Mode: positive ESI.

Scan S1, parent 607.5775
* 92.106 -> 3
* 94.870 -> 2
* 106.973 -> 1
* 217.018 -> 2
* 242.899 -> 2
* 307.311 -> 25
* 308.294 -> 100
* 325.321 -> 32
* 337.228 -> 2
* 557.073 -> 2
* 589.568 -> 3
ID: Tentative composition C38H75N2O3+. This ion alone may not settle the call. Observed at 820 s.

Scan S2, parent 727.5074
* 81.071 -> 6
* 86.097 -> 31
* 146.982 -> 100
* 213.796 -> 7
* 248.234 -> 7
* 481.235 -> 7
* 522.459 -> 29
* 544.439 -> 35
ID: Likely the lipid PC 30:1 (C38H74NO8P, [M+Na]+). The selected precursor is its M+1 isotope peak. Confidence 0.71. Observed at 822 s.

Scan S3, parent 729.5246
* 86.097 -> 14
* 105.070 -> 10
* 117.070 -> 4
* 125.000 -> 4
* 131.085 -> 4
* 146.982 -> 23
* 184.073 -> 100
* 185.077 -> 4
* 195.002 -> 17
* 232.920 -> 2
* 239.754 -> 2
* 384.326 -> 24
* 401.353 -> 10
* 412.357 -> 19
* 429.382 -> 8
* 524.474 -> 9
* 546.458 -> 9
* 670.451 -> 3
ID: Tentative composition C38H76NNaO8P+. The selected precursor is its M+1 isotope peak. Confidence 0.67. Observed at 825 s.

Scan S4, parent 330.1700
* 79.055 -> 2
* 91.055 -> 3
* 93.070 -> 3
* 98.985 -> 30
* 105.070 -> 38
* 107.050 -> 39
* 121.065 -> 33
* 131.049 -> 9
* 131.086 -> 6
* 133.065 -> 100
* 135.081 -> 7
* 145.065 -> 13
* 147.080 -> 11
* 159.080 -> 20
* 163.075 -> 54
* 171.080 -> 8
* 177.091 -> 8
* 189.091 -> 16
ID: Tentatively c1cc(OCC2CO2)ccc1Cc1ccc(OCC2CO2)cc1 or a related isomer (C19H20O4, [M+NH4]+). Class: Benzene and substituted derivatives. Confidence 0.57. Observed at 826 s.
Peak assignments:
- 105.070 C8H9+
- 107.050 C7H7O+
- 121.065 C8H9O+
- 131.049 C9H7O+
- 131.086 C10H11+
- 133.065 C9H9O+
- 135.081 C9H11O+
- 145.065 C10H9O+
- 147.080 C10H11O+
- 159.080 C11H11O+
- 163.075 C10H11O2+
- 171.080 C12H11O+
- 177.091 C11H13O2+
- 189.091 C12H13O2+
Structure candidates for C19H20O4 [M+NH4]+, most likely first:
- c1cc(OCC2CO2)ccc1Cc1ccc(OCC2CO2)cc1: 0.15
- c1ccc(OCC2CO2)c(Cc2ccccc2OCC2CO2)c1: 0.12
- c1ccc(OCC2CO2)c(Cc2ccc(OCC3CO3)cc2)c1: 0.07
- something else: 0.66

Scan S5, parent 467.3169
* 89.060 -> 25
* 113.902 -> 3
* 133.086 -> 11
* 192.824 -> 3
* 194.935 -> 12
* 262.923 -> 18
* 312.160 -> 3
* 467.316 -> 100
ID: Small ions: 133.086 C6H13O3+, 89.060 C4H9O2+. Commonly read as 133.086 (polyethylene glycol unit), 89.060 (polyethylene glycol unit), though other structures fit. Observed at 827 s.

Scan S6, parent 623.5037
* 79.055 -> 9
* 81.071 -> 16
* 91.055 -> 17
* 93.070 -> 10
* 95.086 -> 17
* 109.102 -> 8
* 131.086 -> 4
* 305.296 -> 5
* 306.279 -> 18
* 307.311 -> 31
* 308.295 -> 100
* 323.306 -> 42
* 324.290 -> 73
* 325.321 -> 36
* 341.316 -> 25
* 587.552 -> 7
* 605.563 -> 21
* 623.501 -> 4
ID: Small ions: 109.102 C8H13+, 95.086 C7H11+, 93.070 C7H9+, 91.055 C7H7+, 81.071 C6H9+, 79.055 C6H7+. Commonly read as 91.055 (benzyl or tropylium), though other structures fit. Observed at 828 s.

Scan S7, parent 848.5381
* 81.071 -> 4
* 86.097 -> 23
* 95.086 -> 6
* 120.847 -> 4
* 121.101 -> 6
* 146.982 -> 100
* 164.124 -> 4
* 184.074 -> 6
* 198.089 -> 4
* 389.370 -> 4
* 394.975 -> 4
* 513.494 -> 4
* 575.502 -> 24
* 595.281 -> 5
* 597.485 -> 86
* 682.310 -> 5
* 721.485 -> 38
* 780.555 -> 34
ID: Small ions: 121.101 C9H13+, 95.086 C7H11+, 86.097 C5H12N+. Observed at 828 s.

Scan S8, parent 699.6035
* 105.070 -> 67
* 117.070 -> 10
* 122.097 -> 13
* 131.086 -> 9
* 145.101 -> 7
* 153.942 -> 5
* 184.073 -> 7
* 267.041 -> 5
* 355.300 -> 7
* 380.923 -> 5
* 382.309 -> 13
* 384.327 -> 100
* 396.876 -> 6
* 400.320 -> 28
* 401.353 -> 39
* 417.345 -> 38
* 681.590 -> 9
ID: Tentative composition C44H79N2O4+. Confidence 0.64. Observed at 829 s.
Peak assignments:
- 105.070 C8H9+
- 117.070 C9H9+
- 122.097 C8H12N+
- 131.086 C10H11+
- 145.101 C11H13+
- 355.300 C25H39O+
- 384.327 C26H42NO+
- 401.353 C26H45N2O+
Structure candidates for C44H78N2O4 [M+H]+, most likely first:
- CCCCCCC(O)CC=CCCCCCCCC(=O)NCc1cccc(CNC(=O)CCCCCCCCCCC(O)CCCCCC)c1 (in silico): 0.15
- something else: 0.85

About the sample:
Organism or sample type: Homo sapiens
Acquired on: Exactive (Thermo Scientific)
Strain: HepG2
Extract: chloroform/methanol
Material: hepatoma cells
Treatment: palmitate
Title: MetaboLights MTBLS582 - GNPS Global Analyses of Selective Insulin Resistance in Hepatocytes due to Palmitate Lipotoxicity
